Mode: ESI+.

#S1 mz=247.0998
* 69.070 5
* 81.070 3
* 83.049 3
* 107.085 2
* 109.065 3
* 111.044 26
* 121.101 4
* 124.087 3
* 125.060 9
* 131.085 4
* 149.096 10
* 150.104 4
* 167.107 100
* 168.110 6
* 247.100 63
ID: Ion formula probably C11H19O4S+. (p = 0.62). tR 3.6 min.
Peak formulas, by exact mass: 69.070 C5H9+ (loss of C6H10O4S); 111.044 C6H7O2+ (loss of C5H12O2S); 125.060 C7H9O2+ (loss of C4H10O2S); 149.096 C10H13O+ (loss of CH6O3S); 167.107 C10H15O2+ (loss of CH4O2S); 247.100 C11H19O4S+ precursor

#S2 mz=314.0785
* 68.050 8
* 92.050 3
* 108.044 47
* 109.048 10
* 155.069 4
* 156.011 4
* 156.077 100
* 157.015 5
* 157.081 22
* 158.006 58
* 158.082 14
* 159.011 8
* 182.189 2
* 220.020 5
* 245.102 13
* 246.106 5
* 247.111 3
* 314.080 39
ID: By mass alone: 158.082 C7H12NO3+, 156.077 C6H10N3O2+, 108.044 C6H6NO+, 68.050 C4H6N+. No confident formula. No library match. tR 3.7 min.

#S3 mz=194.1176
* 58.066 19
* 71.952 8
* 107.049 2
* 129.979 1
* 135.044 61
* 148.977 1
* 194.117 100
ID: Tentatively (4-carboxyphenyl)methyl-trimethylazanium, C[N+](C)(C)Cc1ccc(C(=O)O)cc1 (C11H16NO2, [M]+). (p = 0.57). tR 3.7 min.
Peak formulas, by exact mass: 58.066 C3H8N+ (loss of C8H8O2); 135.044 C8H7O2+ (loss of C3H9N); 194.117 C11H16NO2+ precursor
Chance of each structure for C11H16NO2 [M]+: (4-carboxyphenyl)methyl-trimethylazanium, C[N+](C)(C)Cc1ccc(C(=O)O)cc1, p=0.57; (3-carboxyphenyl)methyl-trimethylazanium, C[N+](C)(C)Cc1cccc(C(=O)O)c1, p=0.06; none of these, p=0.37

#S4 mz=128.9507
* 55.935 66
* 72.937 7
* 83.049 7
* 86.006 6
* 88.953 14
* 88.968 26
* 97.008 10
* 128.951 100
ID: Likely inorganic or metal-containing ion. (p = 0.80). tR 3.8 min.

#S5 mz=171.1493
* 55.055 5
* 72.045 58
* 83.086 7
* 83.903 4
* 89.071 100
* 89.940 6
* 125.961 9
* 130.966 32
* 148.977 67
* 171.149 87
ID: Tentatively 3-Cyclohexyl-1,1-dimethylurea, CN(C)C(=O)NC1CCCCC1 (C9H18N2O, [M+H]+). (p = 0.59). tR 3.8 min.
Peak formulas, by exact mass: 55.055 C4H7+ (loss of C5H12N2O); 72.045 C3H6NO+ (loss of C6H13N); 83.086 C6H11+ (loss of C3H8N2O); 89.071 C3H9N2O+ (loss of C6H10); 171.149 C9H19N2O+ precursor
Chance of each structure for C9H18N2O [M+H]+: 3-Cyclohexyl-1,1-dimethylurea, CN(C)C(=O)NC1CCCCC1, p=0.59; none of these, p=0.41

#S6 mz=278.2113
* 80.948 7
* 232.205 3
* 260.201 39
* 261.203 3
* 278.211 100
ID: C17H28NO2+; most likely C17H27NO2 as [M+H]+. No structure assigned. (p = 0.84). tR 3.8 min.
Peak formulas, by exact mass: 260.201 C17H26NO+ (loss of H2O); 278.211 C17H28NO2+ precursor

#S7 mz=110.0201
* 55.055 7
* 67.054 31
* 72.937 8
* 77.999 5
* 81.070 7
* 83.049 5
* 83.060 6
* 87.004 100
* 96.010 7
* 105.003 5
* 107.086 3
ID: Likely magnesium adduct ion: MgC2H4N3O+. This scan alone may not settle the call. (p = 0.90). tR 3.9 min.

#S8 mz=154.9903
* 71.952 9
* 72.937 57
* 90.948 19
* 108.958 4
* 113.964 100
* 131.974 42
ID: Likely inorganic or metal-containing ion. (p = 0.80). tR 3.9 min.

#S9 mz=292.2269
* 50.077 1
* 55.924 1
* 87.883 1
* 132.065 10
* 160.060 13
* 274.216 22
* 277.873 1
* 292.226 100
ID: Ion formula probably C18H30NO2+. tR 3.9 min.

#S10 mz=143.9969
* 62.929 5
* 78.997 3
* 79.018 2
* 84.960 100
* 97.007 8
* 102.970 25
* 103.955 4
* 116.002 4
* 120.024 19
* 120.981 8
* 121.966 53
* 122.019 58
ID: Likely inorganic or metal-containing ion. This scan alone may not settle the call. (p = 0.78). tR 4.0 min.

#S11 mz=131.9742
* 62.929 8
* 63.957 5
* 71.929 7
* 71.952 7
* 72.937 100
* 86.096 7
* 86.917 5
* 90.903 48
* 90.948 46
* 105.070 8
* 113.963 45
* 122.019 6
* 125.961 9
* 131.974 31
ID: Likely inorganic or metal-containing ion. (p = 0.80). tR 4.0 min.

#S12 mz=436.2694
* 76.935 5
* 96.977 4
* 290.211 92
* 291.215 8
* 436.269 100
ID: Ion formula probably C24H38NO6+. (p = 0.68). tR 4.0 min.
Peak formulas, by exact mass: 290.211 C18H28NO2+ (loss of C6H10O4); 436.269 C24H38NO6+ precursor

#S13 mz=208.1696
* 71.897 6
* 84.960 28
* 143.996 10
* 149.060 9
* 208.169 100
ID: Ion formula probably C13H22NO+. Another ion of the same compound would help confirm this. tR 4.2 min.

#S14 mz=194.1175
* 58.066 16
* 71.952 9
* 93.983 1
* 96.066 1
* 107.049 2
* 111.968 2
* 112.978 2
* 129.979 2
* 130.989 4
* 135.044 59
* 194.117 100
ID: C11H16NO2+; most likely C11H16NO2 as [M]+. No structure assigned. (p = 0.81). tR 4.2 min.
Peak formulas, by exact mass: 58.066 C3H8N+ (loss of C8H8O2); 135.044 C8H7O2+ (loss of C3H9N); 194.117 C11H16NO2+ precursor
Chance of each structure for C11H16NO2 [M]+: (4-carboxyphenyl)methyl-trimethylazanium, C[N+](C)(C)Cc1ccc(C(=O)O)cc1, p=0.48; (3-carboxyphenyl)methyl-trimethylazanium, C[N+](C)(C)Cc1cccc(C(=O)O)c1, p=0.03; none of these, p=0.49

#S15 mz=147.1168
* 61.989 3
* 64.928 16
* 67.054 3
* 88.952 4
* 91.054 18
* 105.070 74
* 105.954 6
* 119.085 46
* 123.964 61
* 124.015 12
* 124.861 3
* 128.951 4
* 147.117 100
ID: Ion formula probably C11H15+. (p = 0.89). tR 4.2 min.
Peak formulas, by exact mass: 91.054 C7H7+ (loss of C4H8); 105.070 C8H9+ (loss of C3H6); 119.085 C9H11+ (loss of C2H4); 147.117 C11H15+ precursor

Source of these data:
Organism: Mus musculus
Acquired on: Q Exactive
Preparation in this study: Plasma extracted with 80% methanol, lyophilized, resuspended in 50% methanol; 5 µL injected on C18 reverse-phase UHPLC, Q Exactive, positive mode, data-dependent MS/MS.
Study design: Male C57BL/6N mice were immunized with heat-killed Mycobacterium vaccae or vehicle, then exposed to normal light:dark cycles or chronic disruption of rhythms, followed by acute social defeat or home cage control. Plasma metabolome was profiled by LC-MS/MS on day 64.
Strain: C57BL/6N
Latitude and longitude as deposited: 40.10 N, 107.25 W
Time: day 64
Setting: normal light:dark cycle
Social defeat: no (home cage control)
Treatment: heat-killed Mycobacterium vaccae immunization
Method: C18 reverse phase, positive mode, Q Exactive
Material: blood plasma
Title: ONR Primary - plasma
MassIVE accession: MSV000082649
